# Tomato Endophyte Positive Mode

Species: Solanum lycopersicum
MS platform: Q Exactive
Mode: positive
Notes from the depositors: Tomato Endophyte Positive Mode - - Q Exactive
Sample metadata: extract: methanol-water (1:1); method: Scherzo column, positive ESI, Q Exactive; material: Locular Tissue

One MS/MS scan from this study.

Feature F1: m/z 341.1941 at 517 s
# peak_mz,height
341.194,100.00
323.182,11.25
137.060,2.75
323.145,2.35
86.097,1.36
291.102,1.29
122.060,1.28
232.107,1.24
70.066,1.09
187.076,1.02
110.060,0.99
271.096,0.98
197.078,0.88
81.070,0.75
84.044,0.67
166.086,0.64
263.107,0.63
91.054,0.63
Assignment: Fragments with one fitting formula: 122.060 C7H8NO+, 110.060 C6H8NO+, 91.054 C7H7+, 86.097 C5H12N+, 84.044 C4H6NO+, 81.070 C6H9+, 70.066 C4H8N+.
